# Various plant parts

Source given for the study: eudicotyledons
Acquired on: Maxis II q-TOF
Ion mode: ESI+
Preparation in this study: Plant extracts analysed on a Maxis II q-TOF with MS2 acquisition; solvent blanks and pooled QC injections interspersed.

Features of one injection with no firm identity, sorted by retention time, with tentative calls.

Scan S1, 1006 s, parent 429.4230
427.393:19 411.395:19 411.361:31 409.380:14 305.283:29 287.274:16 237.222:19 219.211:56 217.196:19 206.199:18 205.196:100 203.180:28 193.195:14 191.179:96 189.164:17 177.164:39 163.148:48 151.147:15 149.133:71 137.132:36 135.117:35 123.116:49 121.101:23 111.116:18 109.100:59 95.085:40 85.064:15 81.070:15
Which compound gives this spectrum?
Formula candidates: C29H53N2+, score 0.10. By mass alone: 163.148 C12H19+, 149.133 C11H17+, 111.116 C8H15+.

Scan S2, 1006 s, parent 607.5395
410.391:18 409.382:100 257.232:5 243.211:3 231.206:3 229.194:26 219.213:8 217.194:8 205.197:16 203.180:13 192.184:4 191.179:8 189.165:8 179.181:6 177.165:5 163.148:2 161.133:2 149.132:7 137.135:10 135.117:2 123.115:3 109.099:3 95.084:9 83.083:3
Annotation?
Formula candidates: C37H71N2O4+, score 0.27.

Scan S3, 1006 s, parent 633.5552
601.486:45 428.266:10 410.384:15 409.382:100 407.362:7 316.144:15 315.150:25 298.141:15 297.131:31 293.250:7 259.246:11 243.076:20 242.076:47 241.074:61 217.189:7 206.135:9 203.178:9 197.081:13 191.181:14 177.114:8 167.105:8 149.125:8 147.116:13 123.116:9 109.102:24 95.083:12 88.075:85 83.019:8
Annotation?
By mass alone: 109.102 C8H13+, 88.075 C4H10NO+.

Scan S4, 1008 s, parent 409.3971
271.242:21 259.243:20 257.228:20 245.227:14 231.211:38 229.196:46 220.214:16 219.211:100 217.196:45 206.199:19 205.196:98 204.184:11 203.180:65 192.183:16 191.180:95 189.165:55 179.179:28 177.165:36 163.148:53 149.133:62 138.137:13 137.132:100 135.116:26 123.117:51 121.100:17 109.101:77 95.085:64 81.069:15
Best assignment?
By mass alone: 163.148 C12H19+, 149.133 C11H17+.

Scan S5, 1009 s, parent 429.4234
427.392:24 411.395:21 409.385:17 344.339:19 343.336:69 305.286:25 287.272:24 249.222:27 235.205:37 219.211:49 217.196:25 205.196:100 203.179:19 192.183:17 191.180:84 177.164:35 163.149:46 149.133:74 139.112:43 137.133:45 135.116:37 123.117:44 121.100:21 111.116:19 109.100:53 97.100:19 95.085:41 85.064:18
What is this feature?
By mass alone: 163.149 C12H19+, 149.133 C11H17+, 137.133 C10H17+.

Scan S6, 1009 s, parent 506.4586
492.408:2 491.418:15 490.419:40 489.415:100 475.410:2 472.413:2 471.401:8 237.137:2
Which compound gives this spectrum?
Formula candidates: C32H60NO3+, score 0.50.

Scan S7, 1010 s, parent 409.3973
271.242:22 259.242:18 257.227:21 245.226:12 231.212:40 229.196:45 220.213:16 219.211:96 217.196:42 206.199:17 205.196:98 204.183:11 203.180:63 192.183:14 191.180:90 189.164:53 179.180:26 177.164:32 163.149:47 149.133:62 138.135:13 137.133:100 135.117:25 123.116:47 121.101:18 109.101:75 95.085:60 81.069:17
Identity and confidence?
By mass alone: 163.149 C12H19+, 149.133 C11H17+.

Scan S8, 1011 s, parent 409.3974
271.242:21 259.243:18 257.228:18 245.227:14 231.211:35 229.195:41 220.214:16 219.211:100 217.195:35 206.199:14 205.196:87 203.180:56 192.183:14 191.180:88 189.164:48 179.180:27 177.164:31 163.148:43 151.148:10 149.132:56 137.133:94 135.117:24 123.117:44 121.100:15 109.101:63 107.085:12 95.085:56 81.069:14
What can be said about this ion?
By mass alone: 163.148 C12H19+.

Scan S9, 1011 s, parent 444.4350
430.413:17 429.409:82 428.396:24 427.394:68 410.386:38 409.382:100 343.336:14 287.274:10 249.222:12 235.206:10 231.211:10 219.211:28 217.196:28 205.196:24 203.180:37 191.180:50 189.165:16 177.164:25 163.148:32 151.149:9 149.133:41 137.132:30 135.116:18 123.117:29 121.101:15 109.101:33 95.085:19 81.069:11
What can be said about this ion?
By mass alone: 151.149 C11H19+.

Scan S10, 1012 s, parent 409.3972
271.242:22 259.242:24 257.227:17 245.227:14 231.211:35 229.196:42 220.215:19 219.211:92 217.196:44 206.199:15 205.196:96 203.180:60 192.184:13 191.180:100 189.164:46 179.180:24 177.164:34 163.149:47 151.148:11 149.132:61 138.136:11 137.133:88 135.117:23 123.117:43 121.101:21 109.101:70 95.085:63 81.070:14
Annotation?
By mass alone: 163.149 C12H19+.

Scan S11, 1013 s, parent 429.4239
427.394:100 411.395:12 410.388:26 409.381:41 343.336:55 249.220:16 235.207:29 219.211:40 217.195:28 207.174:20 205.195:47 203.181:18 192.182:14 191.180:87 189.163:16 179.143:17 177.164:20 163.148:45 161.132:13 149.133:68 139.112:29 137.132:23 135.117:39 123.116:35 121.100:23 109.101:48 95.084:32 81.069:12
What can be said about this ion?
By mass alone: 149.133 C11H17+.

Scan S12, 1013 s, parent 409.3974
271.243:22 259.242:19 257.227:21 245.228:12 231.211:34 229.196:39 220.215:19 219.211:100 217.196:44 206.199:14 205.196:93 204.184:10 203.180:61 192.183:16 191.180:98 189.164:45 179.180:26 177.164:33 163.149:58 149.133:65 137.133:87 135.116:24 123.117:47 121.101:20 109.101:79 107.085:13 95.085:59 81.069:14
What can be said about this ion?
By mass alone: 163.149 C12H19+.

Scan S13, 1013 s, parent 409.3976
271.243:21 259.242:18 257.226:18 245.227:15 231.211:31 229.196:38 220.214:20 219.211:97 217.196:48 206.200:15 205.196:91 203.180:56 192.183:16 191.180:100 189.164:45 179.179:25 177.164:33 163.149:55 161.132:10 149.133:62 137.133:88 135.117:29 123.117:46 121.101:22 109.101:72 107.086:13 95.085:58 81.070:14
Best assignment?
By mass alone: 163.149 C12H19+, 137.133 C10H17+.

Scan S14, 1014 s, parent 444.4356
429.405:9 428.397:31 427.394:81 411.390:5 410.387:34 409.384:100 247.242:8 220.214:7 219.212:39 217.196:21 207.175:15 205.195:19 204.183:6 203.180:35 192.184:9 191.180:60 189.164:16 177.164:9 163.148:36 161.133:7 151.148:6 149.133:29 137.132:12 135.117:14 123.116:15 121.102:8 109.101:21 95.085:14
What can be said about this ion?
By mass alone: 163.148 C12H19+.

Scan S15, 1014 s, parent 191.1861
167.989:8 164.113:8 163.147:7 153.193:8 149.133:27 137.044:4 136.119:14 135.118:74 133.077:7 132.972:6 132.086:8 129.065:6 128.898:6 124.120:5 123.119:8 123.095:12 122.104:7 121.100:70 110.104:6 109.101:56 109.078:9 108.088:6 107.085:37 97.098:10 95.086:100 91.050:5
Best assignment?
Not annotated.

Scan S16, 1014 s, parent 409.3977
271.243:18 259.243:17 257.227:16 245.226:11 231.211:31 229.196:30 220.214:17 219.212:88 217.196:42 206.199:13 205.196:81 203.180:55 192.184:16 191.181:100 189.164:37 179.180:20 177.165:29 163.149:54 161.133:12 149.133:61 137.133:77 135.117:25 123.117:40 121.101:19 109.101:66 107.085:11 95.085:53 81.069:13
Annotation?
By mass alone: 163.149 C12H19+, 149.133 C11H17+, 137.133 C10H17+.

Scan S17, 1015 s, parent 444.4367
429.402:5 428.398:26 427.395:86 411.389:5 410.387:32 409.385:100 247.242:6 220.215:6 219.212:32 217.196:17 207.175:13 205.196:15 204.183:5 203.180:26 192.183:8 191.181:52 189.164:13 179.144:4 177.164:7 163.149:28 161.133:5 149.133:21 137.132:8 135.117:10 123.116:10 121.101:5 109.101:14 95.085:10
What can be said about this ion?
By mass alone: 163.149 C12H19+, 149.133 C11H17+.

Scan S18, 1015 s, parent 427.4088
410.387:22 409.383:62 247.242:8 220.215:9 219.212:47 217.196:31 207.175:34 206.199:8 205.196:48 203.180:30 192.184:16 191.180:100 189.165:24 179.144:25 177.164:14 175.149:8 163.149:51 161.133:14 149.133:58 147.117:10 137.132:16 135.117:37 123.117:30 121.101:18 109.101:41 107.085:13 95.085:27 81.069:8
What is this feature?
By mass alone: 163.149 C12H19+, 149.133 C11H17+, 135.117 C10H15+.

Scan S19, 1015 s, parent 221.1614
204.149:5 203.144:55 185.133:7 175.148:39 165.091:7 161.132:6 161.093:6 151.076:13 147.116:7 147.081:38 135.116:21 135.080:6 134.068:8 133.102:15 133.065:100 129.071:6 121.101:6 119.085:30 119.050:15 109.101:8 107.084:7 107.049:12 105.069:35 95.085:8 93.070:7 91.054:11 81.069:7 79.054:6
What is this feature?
Not annotated.
